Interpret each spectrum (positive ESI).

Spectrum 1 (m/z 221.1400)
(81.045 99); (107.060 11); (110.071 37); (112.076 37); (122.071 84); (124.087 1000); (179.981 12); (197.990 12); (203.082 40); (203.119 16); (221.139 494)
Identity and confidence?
C11H17N4O+; most likely C11H16N4O as [M+H]+. No structure assigned. Estimated probability 0.76. RT 85 s.
Peak assignments: m/z 81.045 C4H5N2+ loss of C7H12N2O; m/z 122.071 C6H8N3+ loss of C5H9NO; m/z 124.087 C6H10N3+ loss of C5H7NO; m/z 221.139 C11H17N4O+ precursor

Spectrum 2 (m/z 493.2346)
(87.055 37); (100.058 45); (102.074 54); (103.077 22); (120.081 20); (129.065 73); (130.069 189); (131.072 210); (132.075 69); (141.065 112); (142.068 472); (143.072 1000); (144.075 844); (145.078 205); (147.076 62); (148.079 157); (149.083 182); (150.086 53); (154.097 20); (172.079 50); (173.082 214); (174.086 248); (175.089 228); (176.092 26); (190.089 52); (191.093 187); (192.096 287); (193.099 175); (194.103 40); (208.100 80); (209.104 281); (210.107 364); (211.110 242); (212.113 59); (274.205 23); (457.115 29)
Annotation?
Low-mass fragments fit 173.082 C9H9N4+, 149.083 C7H9N4+. No confident formula. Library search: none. RT 86 s.

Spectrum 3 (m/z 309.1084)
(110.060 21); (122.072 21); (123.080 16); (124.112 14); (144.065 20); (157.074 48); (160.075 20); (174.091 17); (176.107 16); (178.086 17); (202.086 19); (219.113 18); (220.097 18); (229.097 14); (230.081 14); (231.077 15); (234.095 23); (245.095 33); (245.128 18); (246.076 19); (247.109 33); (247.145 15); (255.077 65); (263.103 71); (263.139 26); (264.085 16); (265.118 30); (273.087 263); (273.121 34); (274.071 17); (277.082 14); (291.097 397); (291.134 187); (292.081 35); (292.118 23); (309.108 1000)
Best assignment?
C14H17N2O6+; most likely C14H16N2O6 as [M+H]+. No structure assigned. Estimated probability 0.87. RT 86 s.
Peak assignments: m/z 110.060 C6H8NO+ loss of C8H9NO5; m/z 123.080 C8H11O+ loss of C6H6N2O5; m/z 144.065 C6H10NO3+ loss of C8H7NO3; m/z 160.075 C10H10NO+ loss of C4H7NO5; m/z 174.091 C11H12NO+ loss of C3H5NO5; m/z 176.107 C11H14NO+ loss of C3H3NO5; m/z 178.086 C10H12NO2+ loss of C4H5NO4; m/z 202.086 C12H12NO2+ loss of C2H5NO4; m/z 219.113 C12H15N2O2+ loss of C2H2O4; m/z 220.097 C12H14NO3+ loss of C2H3NO3; m/z 246.076 C13H12NO4+ loss of CH5NO2; m/z 255.077 C14H11N2O3+ loss of 3 H2O; m/z 263.103 C13H15N2O4+ loss of CH2O2; m/z 265.118 C13H17N2O4+ loss of CO2; m/z 273.087 C14H13N2O4+ loss of 2 H2O; m/z 274.071 C14H12NO5+ loss of H2O + NH3; m/z 291.097 C14H15N2O5+ loss of H2O; m/z 292.081 C14H14NO6+ loss of NH3; m/z 309.108 C14H17N2O6+ precursor

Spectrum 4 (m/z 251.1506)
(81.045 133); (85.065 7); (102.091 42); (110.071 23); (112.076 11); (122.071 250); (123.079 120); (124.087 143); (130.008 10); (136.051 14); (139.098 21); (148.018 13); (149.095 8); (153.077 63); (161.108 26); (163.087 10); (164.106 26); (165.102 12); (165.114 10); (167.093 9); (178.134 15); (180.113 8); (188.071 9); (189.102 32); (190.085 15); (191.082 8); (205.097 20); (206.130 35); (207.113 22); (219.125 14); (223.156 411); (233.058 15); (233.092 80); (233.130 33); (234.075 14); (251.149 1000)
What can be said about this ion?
C12H19N4O2+; most likely C12H18N4O2 as [M+H]+. No structure assigned. Likely class: Diazines. Estimated probability 0.75. RT 87 s.
Peak assignments: m/z 81.045 C4H5N2+ loss of C8H14N2O2; m/z 102.091 C5H12NO+ loss of C7H7N3O; m/z 110.071 C5H8N3+ loss of C7H11NO2; m/z 122.071 C6H8N3+ loss of C6H11NO2; m/z 123.079 C6H9N3+•; m/z 124.087 C6H10N3+ loss of C6H9NO2; m/z 139.098 C6H11N4+ loss of C6H8O2; m/z 153.077 C6H9N4O+ loss of C6H10O; m/z 161.108 C10H13N2+ loss of C2H6N2O2; m/z 189.102 C11H13N2O+ loss of CH6N2O; m/z 205.097 C11H13N2O2+ loss of CH6N2; m/z 206.130 C11H16N3O+ loss of CH3NO; m/z 207.113 C11H15N2O2+ loss of CH4N2; m/z 223.156 C11H19N4O+ loss of CO; m/z 251.149 C12H19N4O2+ precursor
Ranked candidates for C12H18N4O2 [M+H]+: CC(=CCCO)N(C=O)Cc1cnc(C)nc1N 0.30; CCC(=O)C(C)N(C=O)Cc1cnc(C)nc1N (in silico) 0.06; other 0.64

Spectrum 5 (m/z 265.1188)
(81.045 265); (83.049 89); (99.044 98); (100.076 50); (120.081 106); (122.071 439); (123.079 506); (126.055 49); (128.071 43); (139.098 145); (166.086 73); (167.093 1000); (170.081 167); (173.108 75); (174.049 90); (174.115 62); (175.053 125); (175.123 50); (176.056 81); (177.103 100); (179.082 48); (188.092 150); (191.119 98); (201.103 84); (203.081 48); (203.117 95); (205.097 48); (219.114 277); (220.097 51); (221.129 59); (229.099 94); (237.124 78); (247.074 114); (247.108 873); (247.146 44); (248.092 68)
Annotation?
Precursor loses H2O to 247.108, CH2O2 to 219.114. Low-mass fragments fit 173.108 C11H13N2+, 170.081 C8H12NO3+, 139.098 C6H11N4+, 122.071 C6H8N3+, 120.081 C8H10N+, 99.044 C5H7O2+, 83.049 C5H7O+, 81.045 C4H5N2+. No confident formula. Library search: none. RT 87 s.

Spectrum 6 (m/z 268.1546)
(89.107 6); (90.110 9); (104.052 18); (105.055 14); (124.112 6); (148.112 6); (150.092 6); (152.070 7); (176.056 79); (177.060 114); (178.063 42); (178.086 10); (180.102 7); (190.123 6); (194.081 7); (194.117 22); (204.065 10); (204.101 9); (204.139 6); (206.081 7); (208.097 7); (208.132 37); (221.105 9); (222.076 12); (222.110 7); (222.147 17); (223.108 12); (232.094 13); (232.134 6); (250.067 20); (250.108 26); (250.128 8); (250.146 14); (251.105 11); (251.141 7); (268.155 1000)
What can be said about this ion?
Tentative composition C14H22NO4+. This scan alone may not settle the call. RT 88 s.

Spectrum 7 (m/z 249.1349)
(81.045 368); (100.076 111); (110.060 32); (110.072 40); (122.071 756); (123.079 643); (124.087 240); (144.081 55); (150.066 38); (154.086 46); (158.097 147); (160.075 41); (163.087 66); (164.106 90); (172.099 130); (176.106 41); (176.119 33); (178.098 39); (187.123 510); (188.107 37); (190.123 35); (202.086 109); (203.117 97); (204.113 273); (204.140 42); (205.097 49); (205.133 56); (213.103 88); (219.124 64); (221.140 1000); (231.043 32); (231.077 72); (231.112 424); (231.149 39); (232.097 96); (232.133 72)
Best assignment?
Precursor loses CO to 221.140, CH3NO to 204.113. Formula candidates: C12H17N4O2+ 0.50. If C12H17N4O2+: peaks explained: 219.124 C11H15N4O+, 205.097 C11H13N2O2+, 204.113 C11H14N3O+, 163.087 C9H11N2O+, 160.075 C10H10NO+, 158.097 C11H12N+, 154.086 C8H12NO2+, 144.081 C10H10N+, 124.087 C6H10N3+, 122.071 C6H8N3+, 100.076 C5H10NO+, 81.045 C4H5N2+. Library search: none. RT 89 s.

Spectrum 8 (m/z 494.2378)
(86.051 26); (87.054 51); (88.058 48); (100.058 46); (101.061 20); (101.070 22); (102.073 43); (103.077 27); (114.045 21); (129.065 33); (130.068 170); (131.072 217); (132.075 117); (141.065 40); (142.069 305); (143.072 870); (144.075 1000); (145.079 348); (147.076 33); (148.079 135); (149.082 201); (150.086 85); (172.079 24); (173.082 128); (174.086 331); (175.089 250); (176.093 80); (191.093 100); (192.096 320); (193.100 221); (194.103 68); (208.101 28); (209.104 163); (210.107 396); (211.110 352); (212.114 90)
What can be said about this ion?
Low-mass fragments fit 173.082 C9H9N4+, 149.082 C7H9N4+. No confident formula. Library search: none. RT 89 s.

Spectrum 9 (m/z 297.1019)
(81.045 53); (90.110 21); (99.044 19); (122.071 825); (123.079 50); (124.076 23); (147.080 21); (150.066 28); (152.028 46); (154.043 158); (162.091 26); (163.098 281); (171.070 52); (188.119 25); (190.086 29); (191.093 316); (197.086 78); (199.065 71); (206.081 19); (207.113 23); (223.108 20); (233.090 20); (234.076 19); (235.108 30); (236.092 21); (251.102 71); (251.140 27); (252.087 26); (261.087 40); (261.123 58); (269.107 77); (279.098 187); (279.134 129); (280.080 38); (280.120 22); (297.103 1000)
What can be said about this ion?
Tentative composition C12H17N4O3S+. This scan alone may not settle the call. Estimated probability 0.75. RT 89 s.
Peak assignments: m/z 81.045 C4H5N2+; m/z 122.071 C6H8N3+ loss of C6H9NO3S; m/z 152.028 C6H6N3S+ loss of C6H11NO3; m/z 154.043 C6H8N3S+ loss of C6H9NO3; m/z 163.098 C8H11N4+ loss of C4H6O3S; m/z 171.070 C6H11N4S+ loss of C6H6O3; m/z 191.093 C9H11N4O+ loss of C3H6O2S; m/z 197.086 C8H13N4S+ loss of C4H4O3; m/z 199.065 C7H11N4OS+ loss of C5H6O2; m/z 269.107 C11H17N4O2S+ loss of CO; m/z 297.103 C12H17N4O3S+ precursor

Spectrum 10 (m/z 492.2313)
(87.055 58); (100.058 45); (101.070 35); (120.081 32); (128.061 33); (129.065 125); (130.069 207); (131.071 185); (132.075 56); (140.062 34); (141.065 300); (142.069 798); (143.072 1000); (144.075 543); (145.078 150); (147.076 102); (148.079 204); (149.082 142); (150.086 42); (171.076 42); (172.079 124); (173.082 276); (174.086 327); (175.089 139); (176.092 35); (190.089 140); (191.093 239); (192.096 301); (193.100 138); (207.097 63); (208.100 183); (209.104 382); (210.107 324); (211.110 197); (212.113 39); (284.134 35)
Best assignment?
Low-mass fragments fit 173.082 C9H9N4+, 149.082 C7H9N4+. No confident formula. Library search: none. RT 90 s.

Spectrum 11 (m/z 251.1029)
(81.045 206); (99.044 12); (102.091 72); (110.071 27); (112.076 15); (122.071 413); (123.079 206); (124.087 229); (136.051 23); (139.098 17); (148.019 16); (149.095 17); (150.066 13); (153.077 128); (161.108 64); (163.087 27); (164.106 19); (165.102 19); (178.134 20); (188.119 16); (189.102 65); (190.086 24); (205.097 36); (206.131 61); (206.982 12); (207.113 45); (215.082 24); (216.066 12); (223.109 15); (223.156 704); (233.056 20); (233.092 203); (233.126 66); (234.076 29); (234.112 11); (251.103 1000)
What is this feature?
Ion formula C12H15N2O4+; adduct and structure open. This scan alone may not settle the call. RT 91 s.

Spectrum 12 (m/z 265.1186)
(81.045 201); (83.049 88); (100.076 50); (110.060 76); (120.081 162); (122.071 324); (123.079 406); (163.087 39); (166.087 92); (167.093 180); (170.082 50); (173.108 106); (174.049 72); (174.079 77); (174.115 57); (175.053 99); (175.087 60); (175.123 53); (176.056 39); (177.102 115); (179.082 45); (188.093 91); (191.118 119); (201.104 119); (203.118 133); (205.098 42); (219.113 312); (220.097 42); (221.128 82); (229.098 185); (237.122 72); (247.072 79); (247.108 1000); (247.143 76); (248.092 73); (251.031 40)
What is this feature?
Precursor loses H2O to 247.108, 2 H2O to 229.098, CH2O2 to 219.113, CH2O2 + H2O to 201.104. Low-mass fragments fit 173.108 C11H13N2+, 166.087 C9H12NO2+, 122.071 C6H8N3+, 120.081 C8H10N+, 110.060 C6H8NO+, 100.076 C5H10NO+, 83.049 C5H7O+, 81.045 C4H5N2+. Possible markers: 120.081 (phenylalanine immonium). No confident formula. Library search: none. RT 93 s.

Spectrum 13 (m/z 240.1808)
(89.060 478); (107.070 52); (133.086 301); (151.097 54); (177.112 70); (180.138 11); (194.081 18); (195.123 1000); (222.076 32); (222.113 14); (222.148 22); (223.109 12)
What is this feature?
[M+NH4]+ of C10H22O5, probably 3,6,9,12-Tetraoxatetradecan-1-ol, CCOCCOCCOCCOCCO. Likely class: Organooxygen compounds. Estimated probability 0.73. RT 95 s.
Peak assignments: m/z 89.060 C4H9O2+ loss of C6H17NO3; m/z 107.070 C4H11O3+ from *OCCOCCO; m/z 151.097 C6H15O4+ from *OCCOCCOCCO; m/z 177.112 C8H17O4+ loss of C2H9NO; m/z 195.123 C8H19O5+ loss of C2H7N
Ranked candidates for C10H22O5 [M+NH4]+: 3,6,9,12-Tetraoxatetradecan-1-ol, CCOCCOCCOCCOCCO 0.73; other 0.27

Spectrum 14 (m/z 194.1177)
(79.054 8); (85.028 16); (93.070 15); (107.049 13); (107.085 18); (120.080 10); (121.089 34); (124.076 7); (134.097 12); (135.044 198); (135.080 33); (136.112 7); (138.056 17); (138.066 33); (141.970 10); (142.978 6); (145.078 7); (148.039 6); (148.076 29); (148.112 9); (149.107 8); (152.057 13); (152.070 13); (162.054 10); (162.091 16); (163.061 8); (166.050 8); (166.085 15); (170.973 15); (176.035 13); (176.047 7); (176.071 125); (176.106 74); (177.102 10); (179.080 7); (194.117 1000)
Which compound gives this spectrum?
C11H16NO2+; most likely C11H15NO2 as [M+H]+. No structure assigned. Estimated probability 0.80. RT 97 s.
Peak assignments: m/z 85.028 C4H5O2+ loss of C7H11N; m/z 93.070 C7H9+ loss of C4H7NO2; m/z 107.049 C7H7O+ loss of C4H9NO; m/z 107.085 C8H11+ loss of C3H5NO2; m/z 120.080 C8H10N+ loss of C3H6O2; m/z 121.089 C8H11N+•; m/z 134.097 C9H12N+ loss of C2H4O2; m/z 135.044 C8H7O2+ loss of C3H9N; m/z 135.080 C9H11O+ loss of C2H5NO; m/z 138.056 C7H8NO2+ loss of C4H8; m/z 148.076 C9H10NO+ loss of C2H6O; m/z 148.112 C10H14N+ loss of CH2O2; m/z 152.070 C8H10NO2+ loss of C3H6; m/z 162.091 C10H12NO+ loss of CH4O; m/z 176.106 C11H14NO+ loss of H2O; m/z 194.117 C11H16NO2+ precursor

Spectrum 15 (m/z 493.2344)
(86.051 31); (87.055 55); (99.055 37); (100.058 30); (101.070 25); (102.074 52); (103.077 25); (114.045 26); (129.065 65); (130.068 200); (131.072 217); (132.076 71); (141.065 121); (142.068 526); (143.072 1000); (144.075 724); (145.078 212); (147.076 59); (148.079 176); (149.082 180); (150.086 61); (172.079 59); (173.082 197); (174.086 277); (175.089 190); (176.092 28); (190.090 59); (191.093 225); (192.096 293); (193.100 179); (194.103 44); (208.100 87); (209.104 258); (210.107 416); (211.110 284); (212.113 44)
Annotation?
Low-mass fragments fit 173.082 C9H9N4+, 149.082 C7H9N4+. No confident formula. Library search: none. RT 97 s.

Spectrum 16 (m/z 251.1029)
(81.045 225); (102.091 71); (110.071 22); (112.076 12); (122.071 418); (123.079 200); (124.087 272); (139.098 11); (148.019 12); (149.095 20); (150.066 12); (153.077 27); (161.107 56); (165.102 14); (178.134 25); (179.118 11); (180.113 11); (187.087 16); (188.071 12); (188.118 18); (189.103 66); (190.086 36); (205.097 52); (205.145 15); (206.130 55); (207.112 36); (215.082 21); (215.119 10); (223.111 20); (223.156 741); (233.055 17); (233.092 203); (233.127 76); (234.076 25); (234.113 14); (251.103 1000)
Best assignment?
Ion formula C12H15N2O4+; adduct and structure open. This scan alone may not settle the call. RT 98 s.

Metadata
Source given for the study: environmental samples
Mass spectrometer: Q Exactive
Study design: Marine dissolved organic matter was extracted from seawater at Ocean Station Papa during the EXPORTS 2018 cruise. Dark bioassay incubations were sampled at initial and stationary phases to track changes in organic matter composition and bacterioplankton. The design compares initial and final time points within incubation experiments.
This injection: extract: PPL solid-phase extraction, methanol eluate; time: initial; setting: dark incubation experiment; material: seawater dissolved organic matter extract
Data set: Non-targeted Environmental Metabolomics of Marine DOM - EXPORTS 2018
